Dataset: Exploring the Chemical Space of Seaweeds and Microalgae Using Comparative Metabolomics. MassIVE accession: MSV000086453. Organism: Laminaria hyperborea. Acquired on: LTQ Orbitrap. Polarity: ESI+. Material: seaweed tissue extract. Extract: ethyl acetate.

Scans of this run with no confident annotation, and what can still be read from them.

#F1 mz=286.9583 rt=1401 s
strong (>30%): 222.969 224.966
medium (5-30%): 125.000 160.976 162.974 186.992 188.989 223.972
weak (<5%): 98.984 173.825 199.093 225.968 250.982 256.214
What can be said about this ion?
Reads as inorganic or metal-containing ion. (p = 0.80)

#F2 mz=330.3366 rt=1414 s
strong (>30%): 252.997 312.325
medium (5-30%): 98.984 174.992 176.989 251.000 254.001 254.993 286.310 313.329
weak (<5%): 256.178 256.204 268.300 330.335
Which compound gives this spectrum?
Tentative composition C20H44NO2+. Some main peaks are unassigned, so the spectrum may be mixed.

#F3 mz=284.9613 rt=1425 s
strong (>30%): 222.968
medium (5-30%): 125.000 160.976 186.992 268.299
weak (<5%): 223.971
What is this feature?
Tentatively Tris(2-chloroethyl) phosphate, O=P(OCCCl)(OCCCl)OCCCl (C6H12Cl3O4P, [M+H]+). A better scan would help confirm this. (p = 0.54).
Possible structures for C6H12Cl3O4P [M+H]+ (probability): Tris(2-chloroethyl) phosphate, O=P(OCCCl)(OCCCl)OCCCl, p=54%; tris(1-chloroethyl) phosphate, CC(Cl)OP(=O)(OC(C)Cl)OC(C)Cl, p=9%; something else, p=37%

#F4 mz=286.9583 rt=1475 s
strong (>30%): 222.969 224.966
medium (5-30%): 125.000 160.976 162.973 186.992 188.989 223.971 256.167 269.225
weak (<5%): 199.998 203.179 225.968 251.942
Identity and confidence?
Tentative composition C6H13Cl3O4P+. What was isolated is the M+2 isotope of that ion. (p = 0.86)

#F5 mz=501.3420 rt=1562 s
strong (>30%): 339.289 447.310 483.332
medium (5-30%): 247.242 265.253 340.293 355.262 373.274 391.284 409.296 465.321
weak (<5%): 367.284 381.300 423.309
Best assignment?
Tentative composition C27H49O8+.
Assigned peaks: 247.242: C18H31+; 265.253: C18H33O+; 339.289: C21H39O3+; 367.284: C22H39O4+; 373.274: C24H37O3+; 391.284: C24H39O4+; 409.296: C24H41O5+; 447.310: C27H43O5+; 465.321: C27H45O6+; 483.332: C27H47O7+

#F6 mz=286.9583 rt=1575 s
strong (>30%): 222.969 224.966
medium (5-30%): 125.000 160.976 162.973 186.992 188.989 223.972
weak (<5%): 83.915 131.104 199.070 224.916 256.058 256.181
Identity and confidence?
Tentative composition C6H13Cl3O4P+. What was isolated is the M+2 isotope of that ion. (p = 0.87)

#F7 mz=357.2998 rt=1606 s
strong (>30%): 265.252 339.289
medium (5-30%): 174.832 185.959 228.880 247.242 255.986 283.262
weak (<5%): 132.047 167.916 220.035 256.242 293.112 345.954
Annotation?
Likely formula C21H40O4 ([M+H]+, ion C21H41O4+). (p = 0.99).
Assigned peaks: 247.242: C18H31+; 265.252: C18H33O+; 283.262: C18H35O2+; 339.289: C21H39O3+

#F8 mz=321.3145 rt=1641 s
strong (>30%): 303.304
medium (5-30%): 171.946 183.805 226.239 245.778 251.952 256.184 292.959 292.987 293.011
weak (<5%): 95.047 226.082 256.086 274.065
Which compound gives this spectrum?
Precursor loses H2O to 303.304. Ranked ion formulas (unconfirmed): C22H41O+ 0.45.

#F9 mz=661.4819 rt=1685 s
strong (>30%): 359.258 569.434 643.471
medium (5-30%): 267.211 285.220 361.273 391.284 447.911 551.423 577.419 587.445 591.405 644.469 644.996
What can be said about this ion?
Precursor loses H2O to 643.471. Ranked ion formulas (unconfirmed): C41H66NaO5+ 0.10.

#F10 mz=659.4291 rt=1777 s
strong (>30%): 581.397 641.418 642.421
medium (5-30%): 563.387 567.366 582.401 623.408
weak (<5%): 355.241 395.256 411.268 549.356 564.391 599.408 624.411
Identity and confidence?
The ion is C42H59O6+.

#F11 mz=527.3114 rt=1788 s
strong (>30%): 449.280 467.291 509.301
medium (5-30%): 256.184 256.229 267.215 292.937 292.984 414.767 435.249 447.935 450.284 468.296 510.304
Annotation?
Likely formula C30H42N2O6 ([M+H]+, ion C30H43N2O6+). (p = 0.75).
Assigned peaks: 435.249: C23H35N2O6+; 449.280: C28H37N2O3+; 467.291: C28H39N2O4+; 509.301: C30H41N2O5+

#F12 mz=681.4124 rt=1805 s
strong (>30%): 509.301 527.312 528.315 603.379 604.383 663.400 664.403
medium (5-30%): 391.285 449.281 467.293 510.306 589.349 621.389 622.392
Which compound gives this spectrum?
Tentatively Fucoxanthin, CC(=O)OC1CC(C)(C)C(=C=CC(C)=CC=CC(C)=CC=CC=C(C)C=CC=C(C)C(=O)CC23OC2(C)CC(O)CC3(C)C)C(C)(O)C1 (C42H58O6, [M+Na]+). Likely class: Prenol lipids. (p = 0.64).
Possible structures for C42H58O6 [M+Na]+ (probability): Fucoxanthin, CC(=O)OC1CC(C)(C)C(=C=CC(C)=CC=CC(C)=CC=CC=C(C)C=CC=C(C)C(=O)CC23OC2(C)CC(O)CC3(C)C)C(C)(O)C1, p=64%; CC(=O)OC1CC(C)(C)C2(C=CC(C)=CC=CC(C)=CC=CC=C(C)C=CC=C(C)C(=O)CC34OC3(C)CC(O)CC4(C)C)OC2(C)C1, p=3%; something else, p=33%
Assigned peaks: 391.285: C24H39O4+; 449.281: C31H38NaO+; 467.293: C31H40NaO2+; 509.301: C33H42NaO3+; 527.312: C33H44NaO4+; 589.349: C35H50NaO6+; 603.379: C40H52NaO3+

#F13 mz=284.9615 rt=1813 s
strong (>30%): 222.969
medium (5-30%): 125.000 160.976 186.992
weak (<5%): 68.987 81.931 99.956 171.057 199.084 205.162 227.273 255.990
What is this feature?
[M+H]+ of C6H12Cl3O4P; a weak lead is Tris(2-chloroethyl) phosphate, O=P(OCCCl)(OCCCl)OCCCl or something close to it. (p = 0.55).
Possible structures for C6H12Cl3O4P [M+H]+ (probability): Tris(2-chloroethyl) phosphate, O=P(OCCCl)(OCCCl)OCCCl, p=42%; something else, p=58%

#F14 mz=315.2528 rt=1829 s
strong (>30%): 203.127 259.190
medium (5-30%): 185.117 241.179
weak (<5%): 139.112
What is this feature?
[M+H]+ of C18H34O4, probably Dibutyl sebacate, CCCCOC(=O)CCCCCCCCC(=O)OCCCC. Likely class: Fatty Acyls. (p = 0.87).
Possible structures for C18H34O4 [M+H]+ (probability): Dibutyl sebacate, CCCCOC(=O)CCCCCCCCC(=O)OCCCC, p=87%; something else, p=13%
Assigned peaks: 185.117: C10H17O3+; 203.127: C10H19O4+; 241.179: C14H25O3+ from *C(=O)CCCCCCCCC(=O)OCCCC; 259.190: C14H27O4+ from *OC(=O)CCCCCCCCC(=O)OCCCC

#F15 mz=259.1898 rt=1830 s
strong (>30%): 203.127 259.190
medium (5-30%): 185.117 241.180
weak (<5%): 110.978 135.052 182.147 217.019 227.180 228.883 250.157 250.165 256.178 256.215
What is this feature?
Likely formula C14H26O4 ([M+H]+, ion C14H27O4+). A better scan would help confirm this. (p = 0.75).
Possible structures for C14H26O4 [M+H]+ (probability): dibutyladipate, CCCCOC(=O)CCCCC(=O)OCCCC, p=7%; Diisobutyl adipate, CC(C)COC(=O)CCCCC(=O)OCC(C)C, p=3%; 10-butoxy-10-oxodecanoic acid, CCCCOC(=O)CCCCCCCCC(=O)O (in silico), p=3%; something else, p=87%
Assigned peaks: 185.117: C10H17O3+; 203.127: C10H19O4+; 241.180: C14H25O3+; 259.190: C14H27O4+ precursor

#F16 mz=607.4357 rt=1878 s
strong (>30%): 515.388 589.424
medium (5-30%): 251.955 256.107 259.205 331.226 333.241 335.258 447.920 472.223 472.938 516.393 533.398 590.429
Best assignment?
Tentative composition C39H59O5+. (p = 0.60).
Assigned peaks: 259.205: C18H27O+; 331.226: C21H31O3+; 335.258: C21H35O3+; 515.388: C36H51O2+; 533.398: C36H53O3+; 589.424: C39H57O4+

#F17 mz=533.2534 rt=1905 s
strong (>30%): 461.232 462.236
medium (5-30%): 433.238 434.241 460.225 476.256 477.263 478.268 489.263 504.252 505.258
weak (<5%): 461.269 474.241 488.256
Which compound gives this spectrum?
Ranked ion formulas (unconfirmed): C24H41N2O9S+ 0.29.

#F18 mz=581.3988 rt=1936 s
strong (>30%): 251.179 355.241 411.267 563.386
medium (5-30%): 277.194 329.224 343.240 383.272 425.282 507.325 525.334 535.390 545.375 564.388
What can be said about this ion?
Likely formula C40H52O3 ([M+H]+, ion C40H53O3+).

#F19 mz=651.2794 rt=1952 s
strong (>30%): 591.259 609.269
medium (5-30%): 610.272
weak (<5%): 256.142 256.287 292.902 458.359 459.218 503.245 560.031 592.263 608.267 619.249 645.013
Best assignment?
Precursor loses C2H2O to 609.269, C2H4O2 to 591.259.

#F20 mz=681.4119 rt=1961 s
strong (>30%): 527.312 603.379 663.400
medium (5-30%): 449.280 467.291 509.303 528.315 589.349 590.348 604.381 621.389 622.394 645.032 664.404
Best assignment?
Likely Fucoxanthin, CC(=O)OC1CC(C)(C)C(=C=CC(C)=CC=CC(C)=CC=CC=C(C)C=CC=C(C)C(=O)CC23OC2(C)CC(O)CC3(C)C)C(C)(O)C1 or a close isomer (C42H58O6, [M+Na]+). Likely class: Prenol lipids. (p = 0.85).
Possible structures for C42H58O6 [M+Na]+ (probability): Fucoxanthin, CC(=O)OC1CC(C)(C)C(=C=CC(C)=CC=CC(C)=CC=CC=C(C)C=CC=C(C)C(=O)CC23OC2(C)CC(O)CC3(C)C)C(C)(O)C1, p=40%; CC(=O)OC1CC(C)(C)C2(C=CC(C)=CC=CC(C)=CC=CC=C(C)C=CC=C(C)C(=O)CC34OC3(C)CC(O)CC4(C)C)OC2(C)C1, p=3%; something else, p=57%
Assigned peaks: 467.291: C31H40NaO2+; 509.303: C33H42NaO3+; 527.312: C33H44NaO4+; 589.349: C35H50NaO6+; 603.379: C40H52NaO3+; 663.400: C42H56NaO5+

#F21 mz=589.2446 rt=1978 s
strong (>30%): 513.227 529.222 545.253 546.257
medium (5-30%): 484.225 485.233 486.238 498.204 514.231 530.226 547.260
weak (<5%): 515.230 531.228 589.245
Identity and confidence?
Tentative composition C35H33N4O5+. (p = 0.58).
Possible structures for C35H32N4O5 [M+H]+ (probability): C=Cc1c(C)c2[nH]c1=CC1=NC(=CC3=C(C)C4=C(O)C(C(=O)OC)C(=C5N=C(C=2)C(C)=C5C=CC(=O)O)C4=N3)C(CC)=C1C, p=12%; something else, p=88%
Assigned peaks: 498.204: C29H28N3O5+; 513.227: C33H29N4O2+; 529.222: C33H29N4O3+; 545.253: C34H33N4O3+; 589.245: C35H33N4O5+ precursor

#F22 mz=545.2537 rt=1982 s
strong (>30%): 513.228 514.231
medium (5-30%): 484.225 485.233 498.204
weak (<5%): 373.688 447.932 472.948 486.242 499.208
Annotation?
Tentative composition C34H33N4O3+. (p = 0.61).
Assigned peaks: 485.233: C32H29N4O+; 513.228: C33H29N4O2+

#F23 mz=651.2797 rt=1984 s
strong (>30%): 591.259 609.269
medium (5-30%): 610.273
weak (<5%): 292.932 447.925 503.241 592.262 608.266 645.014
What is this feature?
Precursor loses C2H2O to 609.269, C2H4O2 to 591.259.

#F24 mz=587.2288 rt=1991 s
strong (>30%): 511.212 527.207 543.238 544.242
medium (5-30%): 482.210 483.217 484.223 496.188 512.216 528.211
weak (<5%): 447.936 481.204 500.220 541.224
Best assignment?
Precursor loses CO2 to 543.238, C2H4O2 to 527.207.

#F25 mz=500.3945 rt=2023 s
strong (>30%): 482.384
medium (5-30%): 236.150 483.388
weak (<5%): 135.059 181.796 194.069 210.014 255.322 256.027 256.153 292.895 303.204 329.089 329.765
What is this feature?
Tentative composition C28H54NO6+. (p = 0.83).
Assigned peaks: 236.150: C10H22NO5+; 482.384: C28H52NO5+

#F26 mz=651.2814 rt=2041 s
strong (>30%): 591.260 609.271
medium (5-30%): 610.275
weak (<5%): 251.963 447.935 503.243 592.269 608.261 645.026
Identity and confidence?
Precursor loses C2H2O to 609.271, C2H4O2 to 591.260.

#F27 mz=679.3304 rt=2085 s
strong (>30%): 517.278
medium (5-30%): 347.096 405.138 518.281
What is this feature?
Likely formula C33H52O13 ([M+Na]+, ion C33H52NaO13+). (p = 0.85).
Assigned peaks: 347.096: C12H20NaO10+; 405.138: C15H26NaO11+; 517.278: C27H42NaO8+

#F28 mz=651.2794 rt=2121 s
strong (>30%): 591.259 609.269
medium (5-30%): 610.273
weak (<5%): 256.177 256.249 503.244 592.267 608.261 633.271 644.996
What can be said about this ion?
Precursor loses C2H2O to 609.269, C2H4O2 to 591.259.

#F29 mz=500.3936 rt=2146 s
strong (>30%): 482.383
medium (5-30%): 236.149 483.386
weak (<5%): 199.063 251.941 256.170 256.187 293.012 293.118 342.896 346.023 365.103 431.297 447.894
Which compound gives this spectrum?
Precursor loses H2O to 482.383. Ranked ion formulas (unconfirmed): C28H54NO6+ 0.64. The first would be C28H53NO6 as [M+H]+. Assuming C28H54NO6+: assigned ions: 482.383 C28H52NO5+, 256.170 C17H22NO+, 236.149 C10H22NO5+.
